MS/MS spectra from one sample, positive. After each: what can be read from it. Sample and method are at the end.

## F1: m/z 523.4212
85.1011 353 C6H13+
87.0450 142
87.0784 163
89.0601 999
99.1165 255 C7H15+
113.1311 147
127.1480 233 C9H19+
133.0859 750
177.1129 414
183.2020 124
221.1376 289
239.1518 197
271.2620 240 C17H35O2+
283.2618 344 C18H35O2+
309.2784 183
315.2918 212
327.2028 547
523.4218 290 C28H59O8+ (precursor)
Call: Likely formula C28H58O8 ([M+H]+, ion C28H59O8+). Likely class: Organooxygen compounds. Confidence 0.90. Elutes at 7.0 min.
Ranked candidates for C28H58O8 [M+H]+: CCCCCCCCCCCCCCOCCOCCOCCOCCOCCOCCOCCO (0.26); CCCCCCCCCCCCCOCCOCCOCCOCCOCCOCCOCCOC (0.12); not listed (0.62)

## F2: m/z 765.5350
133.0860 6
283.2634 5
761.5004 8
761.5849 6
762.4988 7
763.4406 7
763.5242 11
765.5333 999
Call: Ion formula probably C38H78NaO13+. This ion alone may not settle the call. Elutes at 6.8 min.

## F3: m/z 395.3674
81.0704 63 C6H9+
85.1002 35 C6H13+
89.0614 47
95.0858 37 C7H11+
97.1011 29 C7H13+
109.1019 32 C8H13+
133.0846 45
133.1006 88 C10H13+
135.1165 37 C10H15+
145.1014 107 C11H13+
147.1158 45 C11H15+
157.1002 58 C12H13+
159.1162 153 C12H15+
161.1311 32
213.1637 39 C16H21+
241.1948 42 C18H25+
255.2090 53
395.3671 999 C29H47+ (precursor)
Call: Ion formula probably C29H47+. Likely class: Steroids and steroid derivatives. Confidence 0.88. Elutes at 6.8 min.
Ranked candidates: Ikshusterol, CCC(CCC(C)C1CCC2C3C(O)C=C4CC(O)CCC4(C)C3CCC12C)C(C)C as [M+H-2H2O]+ (0.19); Stigmast-4-ene-3,6-diol, CCC(CCC(C)C1CCC2C3CC(O)C4=CC(O)CCC4(C)C3CCC12C)C(C)C as [M+H-2H2O]+ (0.04); CCC(CCC(C)C1CCC2C3C=CC4=CC=CCC4(C)C3CCC12C)C(C)C as [M+H]+ (0.04); not listed (0.73)

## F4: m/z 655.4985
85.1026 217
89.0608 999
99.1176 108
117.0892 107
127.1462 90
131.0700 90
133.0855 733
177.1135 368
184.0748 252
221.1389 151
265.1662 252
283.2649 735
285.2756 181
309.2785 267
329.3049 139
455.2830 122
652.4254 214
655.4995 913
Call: Ion formula probably C34H71O11+. This scan alone may not settle the call. Elutes at 7.0 min.

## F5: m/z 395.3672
81.0694 46 C6H9+
85.1024 39
89.0603 44
109.1022 31
111.1164 32 C8H15+
133.1000 78
137.1329 30 C10H17+
145.1006 112 C11H13+
147.1157 72 C11H15+
157.0982 33
159.1168 125 C12H15+
161.1326 47 C12H17+
173.1349 40
213.1620 29
241.1970 37
275.2758 43
289.2872 37
395.3672 999 C29H47+ (precursor)
Call: Ion formula C29H47+; adduct and structure open. This scan alone may not settle the call. Confidence 0.93. Elutes at 6.9 min.

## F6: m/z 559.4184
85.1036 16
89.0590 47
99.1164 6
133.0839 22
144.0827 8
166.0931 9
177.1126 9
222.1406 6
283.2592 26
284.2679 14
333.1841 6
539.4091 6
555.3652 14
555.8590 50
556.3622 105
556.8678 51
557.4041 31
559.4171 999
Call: Small ions: 99.1164 C7H15+, 89.0590 C4H9O2+. Commonly read as 89.0590 (polyethylene glycol unit), though other structures fit. Elutes at 6.9 min.

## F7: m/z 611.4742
85.1027 254
87.0439 134 C4H7O2+
89.0600 999 C4H9O2+
99.1187 174
103.0748 158 C5H11O2+
131.1063 176 C7H15O2+
133.0857 931 C6H13O3+
177.1127 688 C8H17O4+
183.2108 200 C13H27+
221.1425 174
227.2429 179
271.2623 344 C17H35O2+
283.2611 471
309.2795 279 C20H37O2+
415.2538 759 C18H39O10+
608.0375 189
608.3733 227
611.4746 261 C32H67O10+ (precursor)
Call: Likely formula C32H66O10 ([M+H]+, ion C32H67O10+). Confidence 0.84. Elutes at 7.0 min.
Ranked candidates for C32H66O10 [M+H]+: CCCCCCCCCCCCCCOCCOCCOCCOCCOCCOCCOCCOCCOCCO (0.21); not listed (0.79)

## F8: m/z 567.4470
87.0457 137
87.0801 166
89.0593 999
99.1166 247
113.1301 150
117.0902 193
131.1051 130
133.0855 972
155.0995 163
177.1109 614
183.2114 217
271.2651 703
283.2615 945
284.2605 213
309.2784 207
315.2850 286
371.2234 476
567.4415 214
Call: Likely formula C30H62O9 ([M+H]+, ion C30H63O9+). Elutes at 6.9 min.

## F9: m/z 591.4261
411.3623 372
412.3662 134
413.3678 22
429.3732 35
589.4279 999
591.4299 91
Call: Likely formula C35H58O7 ([M+H]+, ion C35H59O7+). Some main peaks are unassigned, so the spectrum may be mixed. Elutes at 7.0 min.

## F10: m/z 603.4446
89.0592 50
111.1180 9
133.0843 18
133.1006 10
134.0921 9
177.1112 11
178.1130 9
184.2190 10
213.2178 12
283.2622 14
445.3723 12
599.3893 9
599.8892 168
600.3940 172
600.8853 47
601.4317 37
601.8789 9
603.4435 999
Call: Small ions: 133.1006 C10H13+, 89.0592 C4H9O2+. Commonly read as 89.0592 (polyethylene glycol unit), though other structures fit. Elutes at 6.8 min.

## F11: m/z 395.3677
81.0702 61 C6H9+
85.1006 28 C6H13+
89.0590 32
93.0700 29 C7H9+
131.0860 33 C10H11+
133.1003 103 C10H13+
137.1324 26 C10H17+
145.1019 91 C11H13+
147.1157 71
157.1028 49
159.1168 126 C12H15+
161.1322 33 C12H17+
173.1322 68 C13H17+
213.1651 34
241.1969 39
255.2085 33
275.2726 41 C20H35+
395.3672 999 C29H47+ (precursor)
Call: Ion formula probably C29H47+. Likely class: Steroids and steroid derivatives. Confidence 0.88. Elutes at 6.9 min.
Ranked candidates: Ikshusterol, CCC(CCC(C)C1CCC2C3C(O)C=C4CC(O)CCC4(C)C3CCC12C)C(C)C as [M+H-2H2O]+ (0.19); Stigmast-4-ene-3,6-diol, CCC(CCC(C)C1CCC2C3CC(O)C4=CC(O)CCC4(C)C3CCC12C)C(C)C as [M+H-2H2O]+ (0.04); CCC(CCC(C)C1CCC2C3C=CC4=CC=CCC4(C)C3CCC12C)C(C)C as [M+H]+ (0.04); not listed (0.73)

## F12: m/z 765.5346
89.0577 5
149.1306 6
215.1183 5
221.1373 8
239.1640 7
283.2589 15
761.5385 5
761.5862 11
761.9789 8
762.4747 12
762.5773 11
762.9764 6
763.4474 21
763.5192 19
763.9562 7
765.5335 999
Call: Ion formula probably C38H78NaO13+. This ion alone may not settle the call. Elutes at 6.8 min.

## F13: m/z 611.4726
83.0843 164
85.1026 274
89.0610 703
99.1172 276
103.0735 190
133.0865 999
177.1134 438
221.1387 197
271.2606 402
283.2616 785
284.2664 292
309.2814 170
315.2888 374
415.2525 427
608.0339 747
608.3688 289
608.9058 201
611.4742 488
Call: Ion formula probably C32H67O10+. This scan alone may not settle the call. Elutes at 6.9 min.

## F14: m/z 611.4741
85.0999 165
89.0599 999 C4H9O2+
113.1338 120
133.0849 778 C6H13O3+
177.1116 691 C8H17O4+
197.2254 95 C14H29+
221.1430 191
241.2567 117
283.2621 115 C18H35O2+
285.2779 323 C18H37O2+
309.2783 480 C20H37O2+
327.1947 106
329.3043 261 C20H41O3+
371.2256 193 C16H35O9+
415.2455 203
607.8975 167
608.4096 96
611.4721 943 C32H67O10+ (precursor)
Call: Likely formula C32H66O10 ([M+H]+, ion C32H67O10+). Likely class: Organooxygen compounds. Confidence 0.77. Elutes at 7.0 min.
Ranked candidates for C32H66O10 [M+H]+: CCCCCCCCCCCCCCOCCOCCOCCOCCOCCOCCOCCOCCOCCO (0.43); CCCCCCCCCCCCOCC(C)OCC(C)OCCOCCOCCOCCOCCOCCOCCO (0.04); not listed (0.53)

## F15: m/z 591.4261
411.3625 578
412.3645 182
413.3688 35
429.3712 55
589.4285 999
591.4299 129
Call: Likely formula C35H58O7 ([M+H]+, ion C35H59O7+). Some main peaks are unassigned, so the spectrum may be mixed. Elutes at 7.0 min.
